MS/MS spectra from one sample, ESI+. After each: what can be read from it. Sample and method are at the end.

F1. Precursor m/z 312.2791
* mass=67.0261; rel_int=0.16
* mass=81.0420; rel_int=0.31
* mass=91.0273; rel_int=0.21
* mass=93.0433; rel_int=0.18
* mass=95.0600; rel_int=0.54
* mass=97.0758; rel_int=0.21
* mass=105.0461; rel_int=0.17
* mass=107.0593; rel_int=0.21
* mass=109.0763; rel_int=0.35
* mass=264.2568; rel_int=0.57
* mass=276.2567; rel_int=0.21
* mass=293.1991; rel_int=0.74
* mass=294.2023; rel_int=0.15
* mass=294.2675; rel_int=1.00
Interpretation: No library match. No formula scored well. Mass differences fit H2O to 294.2675, 2 H2O to 276.2567. Small ions: 109.0763 C6H9N2+, 97.0758 C5H9N2+, 95.0600 C5H7N2+. It comes off at 284 s.

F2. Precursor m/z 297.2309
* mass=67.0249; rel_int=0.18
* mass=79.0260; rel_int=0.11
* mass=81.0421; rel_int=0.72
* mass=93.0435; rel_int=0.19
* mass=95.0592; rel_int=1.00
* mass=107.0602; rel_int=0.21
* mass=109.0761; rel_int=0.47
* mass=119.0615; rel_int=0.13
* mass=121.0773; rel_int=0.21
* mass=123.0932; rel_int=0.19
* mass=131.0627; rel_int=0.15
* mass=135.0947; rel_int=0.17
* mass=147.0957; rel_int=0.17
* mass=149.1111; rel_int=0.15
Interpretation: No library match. No formula scored well. Small ions: 109.0761 C6H9N2+, 107.0602 C6H7N2+. It comes off at 292 s.

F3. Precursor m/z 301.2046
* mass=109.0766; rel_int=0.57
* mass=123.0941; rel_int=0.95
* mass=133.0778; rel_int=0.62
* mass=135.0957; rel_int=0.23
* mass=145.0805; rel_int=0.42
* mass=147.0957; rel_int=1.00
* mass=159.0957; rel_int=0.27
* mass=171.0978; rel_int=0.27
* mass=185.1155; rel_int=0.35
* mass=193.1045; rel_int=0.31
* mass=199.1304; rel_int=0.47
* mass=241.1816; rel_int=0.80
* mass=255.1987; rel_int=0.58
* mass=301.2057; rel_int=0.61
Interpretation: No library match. No formula scored well. Mass differences fit CH2O2 to 255.1987, C2H4O2 to 241.1816. Small ions: 109.0766 C6H9N2+. It comes off at 301 s.

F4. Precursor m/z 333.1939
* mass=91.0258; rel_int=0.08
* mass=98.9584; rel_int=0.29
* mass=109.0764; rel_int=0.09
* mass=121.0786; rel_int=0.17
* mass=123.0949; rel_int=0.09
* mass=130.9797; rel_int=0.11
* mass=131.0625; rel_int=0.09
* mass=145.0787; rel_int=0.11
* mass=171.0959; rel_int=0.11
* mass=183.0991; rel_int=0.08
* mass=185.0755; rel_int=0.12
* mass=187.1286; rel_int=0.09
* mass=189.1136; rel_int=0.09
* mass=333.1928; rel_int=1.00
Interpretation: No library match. No formula scored well. Small ions: 109.0764 C6H9N2+. It comes off at 261 s.

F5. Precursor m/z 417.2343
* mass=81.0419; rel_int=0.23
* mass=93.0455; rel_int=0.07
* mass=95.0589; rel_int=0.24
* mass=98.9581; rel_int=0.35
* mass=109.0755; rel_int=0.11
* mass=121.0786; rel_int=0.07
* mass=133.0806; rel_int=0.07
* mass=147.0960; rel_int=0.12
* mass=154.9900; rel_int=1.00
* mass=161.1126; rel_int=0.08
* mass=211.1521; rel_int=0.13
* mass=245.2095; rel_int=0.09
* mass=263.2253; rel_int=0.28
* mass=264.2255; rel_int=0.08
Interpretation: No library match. No formula scored well. Small ions: 109.0755 C6H9N2+. It comes off at 304 s.

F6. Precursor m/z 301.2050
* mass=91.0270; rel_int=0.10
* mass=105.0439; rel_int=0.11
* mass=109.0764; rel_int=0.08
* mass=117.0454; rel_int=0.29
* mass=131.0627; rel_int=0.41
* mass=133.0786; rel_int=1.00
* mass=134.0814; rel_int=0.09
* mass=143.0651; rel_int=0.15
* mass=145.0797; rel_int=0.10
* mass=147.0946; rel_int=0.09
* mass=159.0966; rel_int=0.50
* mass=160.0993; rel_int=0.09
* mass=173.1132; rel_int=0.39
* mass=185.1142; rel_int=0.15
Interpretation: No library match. No formula scored well. Small ions: 109.0764 C6H9N2+. It comes off at 326 s.

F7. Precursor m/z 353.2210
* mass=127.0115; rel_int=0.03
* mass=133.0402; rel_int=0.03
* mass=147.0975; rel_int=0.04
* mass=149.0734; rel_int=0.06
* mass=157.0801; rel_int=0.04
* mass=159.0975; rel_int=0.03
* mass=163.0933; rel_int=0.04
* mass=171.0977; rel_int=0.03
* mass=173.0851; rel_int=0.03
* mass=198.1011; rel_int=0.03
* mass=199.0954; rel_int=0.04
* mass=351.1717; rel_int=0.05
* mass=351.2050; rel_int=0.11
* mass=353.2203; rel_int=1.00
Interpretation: Ion formula probably C20H30N2NaO2+. A better scan would help confirm this. It comes off at 229 s.

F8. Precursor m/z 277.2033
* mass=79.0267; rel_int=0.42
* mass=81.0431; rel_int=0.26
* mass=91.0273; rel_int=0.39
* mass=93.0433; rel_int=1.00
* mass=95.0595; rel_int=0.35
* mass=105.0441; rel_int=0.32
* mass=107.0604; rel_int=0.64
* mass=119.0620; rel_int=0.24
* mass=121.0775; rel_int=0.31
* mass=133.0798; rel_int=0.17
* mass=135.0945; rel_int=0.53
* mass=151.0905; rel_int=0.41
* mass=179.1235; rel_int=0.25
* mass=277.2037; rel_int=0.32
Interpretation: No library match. No formula scored well. Small ions: 107.0604 C6H7N2+, 105.0441 C6H5N2+, 95.0595 C5H7N2+. It comes off at 307 s.

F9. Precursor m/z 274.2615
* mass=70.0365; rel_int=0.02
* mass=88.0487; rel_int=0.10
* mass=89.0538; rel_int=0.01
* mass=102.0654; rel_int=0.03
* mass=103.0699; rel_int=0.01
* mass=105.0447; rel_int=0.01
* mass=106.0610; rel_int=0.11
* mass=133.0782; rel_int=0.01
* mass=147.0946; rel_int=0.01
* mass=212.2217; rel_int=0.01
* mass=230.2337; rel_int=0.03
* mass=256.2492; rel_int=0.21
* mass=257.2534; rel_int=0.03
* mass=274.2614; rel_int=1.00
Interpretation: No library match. No formula scored well. Mass differences fit H2O to 256.2492. It comes off at 251 s.

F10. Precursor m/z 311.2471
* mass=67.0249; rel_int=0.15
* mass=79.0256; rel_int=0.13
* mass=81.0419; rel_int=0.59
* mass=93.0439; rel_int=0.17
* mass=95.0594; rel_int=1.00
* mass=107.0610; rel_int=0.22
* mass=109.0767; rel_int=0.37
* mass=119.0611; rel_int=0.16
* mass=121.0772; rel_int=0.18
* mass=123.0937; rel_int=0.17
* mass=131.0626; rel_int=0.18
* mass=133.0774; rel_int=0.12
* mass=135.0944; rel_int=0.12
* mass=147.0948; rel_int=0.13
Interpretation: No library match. No formula scored well. Small ions: 109.0767 C6H9N2+, 93.0439 C5H5N2+. It comes off at 331 s.

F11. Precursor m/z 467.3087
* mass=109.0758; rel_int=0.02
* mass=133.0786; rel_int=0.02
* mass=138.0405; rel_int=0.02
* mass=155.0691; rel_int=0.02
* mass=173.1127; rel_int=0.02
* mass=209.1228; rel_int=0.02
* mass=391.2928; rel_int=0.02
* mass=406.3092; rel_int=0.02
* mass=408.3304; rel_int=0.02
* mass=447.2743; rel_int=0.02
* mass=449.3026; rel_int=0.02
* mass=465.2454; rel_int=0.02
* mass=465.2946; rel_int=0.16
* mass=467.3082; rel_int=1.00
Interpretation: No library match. No formula scored well. Small ions: 109.0758 C6H9N2+. It comes off at 329 s.

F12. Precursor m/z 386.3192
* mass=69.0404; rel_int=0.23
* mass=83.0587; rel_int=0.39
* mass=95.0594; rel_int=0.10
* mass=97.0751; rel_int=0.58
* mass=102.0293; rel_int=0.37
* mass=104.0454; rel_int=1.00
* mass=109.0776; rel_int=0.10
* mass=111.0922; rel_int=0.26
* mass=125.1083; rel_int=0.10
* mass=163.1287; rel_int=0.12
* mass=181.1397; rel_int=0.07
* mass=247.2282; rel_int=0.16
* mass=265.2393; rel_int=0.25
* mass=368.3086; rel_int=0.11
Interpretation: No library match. No formula scored well. Mass differences fit H2O to 368.3086. Small ions: 111.0922 C6H11N2+, 97.0751 C5H9N2+. It comes off at 341 s.

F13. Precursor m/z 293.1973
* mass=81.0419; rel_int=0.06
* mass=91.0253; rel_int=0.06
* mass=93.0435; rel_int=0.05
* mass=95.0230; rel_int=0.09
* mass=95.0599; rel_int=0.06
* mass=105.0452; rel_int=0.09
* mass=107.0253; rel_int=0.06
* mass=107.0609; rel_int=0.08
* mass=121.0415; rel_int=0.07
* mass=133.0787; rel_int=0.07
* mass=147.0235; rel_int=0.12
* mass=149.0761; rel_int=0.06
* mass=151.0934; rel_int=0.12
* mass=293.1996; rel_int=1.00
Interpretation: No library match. No formula scored well. Small ions: 105.0452 C6H5N2+, 95.0599 C5H7N2+. It comes off at 283 s.

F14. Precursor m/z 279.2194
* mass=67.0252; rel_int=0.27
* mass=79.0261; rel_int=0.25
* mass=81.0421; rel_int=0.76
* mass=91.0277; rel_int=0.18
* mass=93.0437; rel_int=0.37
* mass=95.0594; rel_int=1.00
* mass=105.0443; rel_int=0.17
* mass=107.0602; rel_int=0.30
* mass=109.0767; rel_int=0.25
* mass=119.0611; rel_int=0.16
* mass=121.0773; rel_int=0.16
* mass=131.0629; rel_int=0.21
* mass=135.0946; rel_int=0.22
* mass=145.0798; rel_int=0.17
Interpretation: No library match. No formula scored well. Small ions: 109.0767 C6H9N2+, 107.0602 C6H7N2+, 105.0443 C6H5N2+. It comes off at 301 s.

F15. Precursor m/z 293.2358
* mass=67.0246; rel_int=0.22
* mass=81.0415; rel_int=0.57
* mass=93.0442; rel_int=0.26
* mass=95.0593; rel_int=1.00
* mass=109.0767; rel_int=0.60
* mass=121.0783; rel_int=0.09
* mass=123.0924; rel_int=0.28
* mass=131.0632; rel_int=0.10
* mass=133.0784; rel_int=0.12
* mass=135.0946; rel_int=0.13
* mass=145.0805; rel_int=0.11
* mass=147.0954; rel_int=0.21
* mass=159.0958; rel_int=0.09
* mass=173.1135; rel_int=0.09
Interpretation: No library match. No formula scored well. Small ions: 123.0924 C7H11N2+, 109.0767 C6H9N2+, 93.0442 C5H5N2+. It comes off at 331 s.

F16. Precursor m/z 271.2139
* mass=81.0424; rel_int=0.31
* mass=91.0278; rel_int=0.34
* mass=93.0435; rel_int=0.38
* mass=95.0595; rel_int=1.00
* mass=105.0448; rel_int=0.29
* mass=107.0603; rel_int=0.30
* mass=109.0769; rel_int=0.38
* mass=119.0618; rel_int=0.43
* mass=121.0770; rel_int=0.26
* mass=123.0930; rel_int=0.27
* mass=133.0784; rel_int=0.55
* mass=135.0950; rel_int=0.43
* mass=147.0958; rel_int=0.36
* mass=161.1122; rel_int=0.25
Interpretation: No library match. No formula scored well. Small ions: 107.0603 C6H7N2+, 95.0595 C5H7N2+. It comes off at 280 s.

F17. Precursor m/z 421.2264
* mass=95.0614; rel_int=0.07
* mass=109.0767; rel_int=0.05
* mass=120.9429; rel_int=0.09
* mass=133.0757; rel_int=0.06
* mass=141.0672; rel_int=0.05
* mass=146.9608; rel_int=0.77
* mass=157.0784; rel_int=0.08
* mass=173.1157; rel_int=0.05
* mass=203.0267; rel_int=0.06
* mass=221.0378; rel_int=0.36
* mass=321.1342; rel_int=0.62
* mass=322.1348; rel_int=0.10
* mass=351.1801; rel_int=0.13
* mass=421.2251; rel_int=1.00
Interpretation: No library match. No formula scored well. Small ions: 133.0757 C8H9N2+, 109.0767 C6H9N2+. It comes off at 312 s.

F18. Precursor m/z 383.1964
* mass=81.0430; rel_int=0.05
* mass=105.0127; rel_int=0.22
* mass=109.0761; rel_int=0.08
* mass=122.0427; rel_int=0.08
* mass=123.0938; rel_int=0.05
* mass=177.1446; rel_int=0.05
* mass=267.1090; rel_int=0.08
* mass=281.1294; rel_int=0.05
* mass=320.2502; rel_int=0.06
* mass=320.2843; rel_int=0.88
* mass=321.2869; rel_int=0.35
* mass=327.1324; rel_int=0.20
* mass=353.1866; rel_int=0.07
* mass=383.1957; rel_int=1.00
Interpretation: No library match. No formula scored well. Mass differences fit C4H8 to 327.1324. Small ions: 109.0761 C6H9N2+. It comes off at 318 s.

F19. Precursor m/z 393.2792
* mass=157.0818; rel_int=0.11
* mass=195.0976; rel_int=0.09
* mass=209.1130; rel_int=0.18
* mass=235.1346; rel_int=0.09
* mass=249.1491; rel_int=0.24
* mass=250.1581; rel_int=0.09
* mass=251.1687; rel_int=0.09; annotation=C12H27O3S+
* mass=293.1745; rel_int=0.08
* mass=302.1736; rel_int=0.14
* mass=374.2595; rel_int=0.21
* mass=375.2606; rel_int=0.09
* mass=375.2942; rel_int=0.09
* mass=376.2517; rel_int=1.00; annotation=C19H38NO4S+
* mass=377.2549; rel_int=0.18
Interpretation: Ion formula probably C19H41N2O4S+. Estimated probability 0.59. It comes off at 266 s.

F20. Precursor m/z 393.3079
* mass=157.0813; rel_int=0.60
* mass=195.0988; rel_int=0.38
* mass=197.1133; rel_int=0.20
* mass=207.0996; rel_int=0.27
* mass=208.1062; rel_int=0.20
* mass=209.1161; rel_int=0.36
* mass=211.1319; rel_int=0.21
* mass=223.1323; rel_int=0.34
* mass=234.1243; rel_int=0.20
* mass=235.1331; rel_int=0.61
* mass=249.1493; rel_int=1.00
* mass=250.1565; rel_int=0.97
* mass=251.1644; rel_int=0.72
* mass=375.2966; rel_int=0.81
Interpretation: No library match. No formula scored well. Mass differences fit H2O to 375.2966. It comes off at 324 s.

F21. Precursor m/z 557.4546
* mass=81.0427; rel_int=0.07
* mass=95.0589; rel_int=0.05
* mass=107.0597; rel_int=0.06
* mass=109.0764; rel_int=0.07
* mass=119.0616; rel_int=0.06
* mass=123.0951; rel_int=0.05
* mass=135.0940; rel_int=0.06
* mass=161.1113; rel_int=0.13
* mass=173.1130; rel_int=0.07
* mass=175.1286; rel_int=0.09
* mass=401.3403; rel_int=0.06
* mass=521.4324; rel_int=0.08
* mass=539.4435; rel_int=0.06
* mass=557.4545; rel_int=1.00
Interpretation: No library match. No formula scored well. Mass differences fit H2O to 539.4435, 2 H2O to 521.4324. Small ions: 109.0764 C6H9N2+, 107.0597 C6H7N2+. It comes off at 302 s.

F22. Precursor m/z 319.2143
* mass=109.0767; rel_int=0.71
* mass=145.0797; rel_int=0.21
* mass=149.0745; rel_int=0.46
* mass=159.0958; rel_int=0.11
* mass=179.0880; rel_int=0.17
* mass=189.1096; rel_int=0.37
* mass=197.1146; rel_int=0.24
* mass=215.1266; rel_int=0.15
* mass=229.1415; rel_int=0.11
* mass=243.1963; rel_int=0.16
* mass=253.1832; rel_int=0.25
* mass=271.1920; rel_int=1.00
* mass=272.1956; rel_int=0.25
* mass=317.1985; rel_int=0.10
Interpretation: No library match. No formula scored well. Small ions: 109.0767 C6H9N2+. It comes off at 295 s.

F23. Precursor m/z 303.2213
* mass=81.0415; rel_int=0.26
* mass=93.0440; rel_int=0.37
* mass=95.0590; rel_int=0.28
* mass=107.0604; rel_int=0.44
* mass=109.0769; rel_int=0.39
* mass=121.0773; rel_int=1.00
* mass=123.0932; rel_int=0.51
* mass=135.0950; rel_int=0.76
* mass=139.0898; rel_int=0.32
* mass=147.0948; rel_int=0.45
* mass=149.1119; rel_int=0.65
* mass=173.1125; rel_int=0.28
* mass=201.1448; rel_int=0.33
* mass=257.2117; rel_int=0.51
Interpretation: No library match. No formula scored well. Small ions: 93.0440 C5H5N2+. It comes off at 346 s.

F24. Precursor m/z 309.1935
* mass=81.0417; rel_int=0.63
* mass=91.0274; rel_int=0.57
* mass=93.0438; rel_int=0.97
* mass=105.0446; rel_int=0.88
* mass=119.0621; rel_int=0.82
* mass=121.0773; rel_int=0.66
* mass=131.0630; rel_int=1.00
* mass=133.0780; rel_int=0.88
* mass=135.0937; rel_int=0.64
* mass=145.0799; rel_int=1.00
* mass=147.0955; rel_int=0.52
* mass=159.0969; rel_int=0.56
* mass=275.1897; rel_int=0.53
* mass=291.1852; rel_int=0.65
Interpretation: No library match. No formula scored well. Small ions: 105.0446 C6H5N2+. It comes off at 271 s.

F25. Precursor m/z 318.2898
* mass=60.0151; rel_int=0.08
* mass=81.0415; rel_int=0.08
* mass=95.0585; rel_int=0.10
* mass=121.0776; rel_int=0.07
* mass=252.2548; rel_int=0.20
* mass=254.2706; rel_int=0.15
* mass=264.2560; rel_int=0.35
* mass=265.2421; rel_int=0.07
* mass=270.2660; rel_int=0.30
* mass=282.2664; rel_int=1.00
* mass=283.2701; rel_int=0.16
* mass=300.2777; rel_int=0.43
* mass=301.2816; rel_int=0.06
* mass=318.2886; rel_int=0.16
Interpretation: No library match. No formula scored well. Mass differences fit H2O to 300.2777. It comes off at 277 s.

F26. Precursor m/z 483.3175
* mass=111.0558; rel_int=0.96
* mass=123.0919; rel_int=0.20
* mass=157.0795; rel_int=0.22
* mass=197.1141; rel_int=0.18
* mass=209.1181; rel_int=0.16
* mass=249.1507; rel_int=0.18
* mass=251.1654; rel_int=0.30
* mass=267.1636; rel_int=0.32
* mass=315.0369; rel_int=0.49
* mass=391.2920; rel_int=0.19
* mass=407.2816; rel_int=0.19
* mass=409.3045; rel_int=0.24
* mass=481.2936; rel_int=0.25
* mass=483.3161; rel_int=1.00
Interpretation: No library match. No formula scored well. Small ions: 123.0919 C7H11N2+, 111.0558 C5H7N2O+. It comes off at 238 s.

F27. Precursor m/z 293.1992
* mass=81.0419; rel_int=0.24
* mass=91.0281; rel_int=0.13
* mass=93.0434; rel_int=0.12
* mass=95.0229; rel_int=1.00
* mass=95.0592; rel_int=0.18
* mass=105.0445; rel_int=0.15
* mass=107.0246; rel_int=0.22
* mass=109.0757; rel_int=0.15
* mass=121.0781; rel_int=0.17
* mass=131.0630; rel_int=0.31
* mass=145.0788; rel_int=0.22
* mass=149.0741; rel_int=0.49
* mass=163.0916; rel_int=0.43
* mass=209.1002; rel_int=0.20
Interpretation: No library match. No formula scored well. Small ions: 109.0757 C6H9N2+, 105.0445 C6H5N2+. It comes off at 337 s.

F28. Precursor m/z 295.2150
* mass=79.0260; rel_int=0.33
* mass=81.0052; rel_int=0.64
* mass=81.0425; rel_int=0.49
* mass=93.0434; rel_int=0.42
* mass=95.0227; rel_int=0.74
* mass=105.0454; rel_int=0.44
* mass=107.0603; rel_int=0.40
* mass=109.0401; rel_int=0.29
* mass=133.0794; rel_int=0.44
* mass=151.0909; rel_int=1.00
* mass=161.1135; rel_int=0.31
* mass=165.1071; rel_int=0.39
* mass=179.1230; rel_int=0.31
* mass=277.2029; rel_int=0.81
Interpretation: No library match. No formula scored well. Mass differences fit H2O to 277.2029. Small ions: 109.0401 C5H5N2O+, 107.0603 C6H7N2+. It comes off at 313 s.

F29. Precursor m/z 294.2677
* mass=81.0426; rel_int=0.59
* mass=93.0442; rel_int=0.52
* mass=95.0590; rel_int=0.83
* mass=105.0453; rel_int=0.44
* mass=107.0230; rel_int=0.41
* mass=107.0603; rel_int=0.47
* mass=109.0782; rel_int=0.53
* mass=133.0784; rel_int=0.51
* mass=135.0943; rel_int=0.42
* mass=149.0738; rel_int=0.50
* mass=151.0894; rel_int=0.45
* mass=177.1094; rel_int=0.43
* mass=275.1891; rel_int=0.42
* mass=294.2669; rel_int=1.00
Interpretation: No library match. No formula scored well. Small ions: 93.0442 C5H5N2+. It comes off at 284 s.

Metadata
Organism: Battarrea phalloides
Instrument: impact HD
Material: mushroom fruiting body tissue
Setting: wild collected, mushroom festival, rural
Extract: methanol
Title: Mount Pisgah Mushrooms 2019 Samples
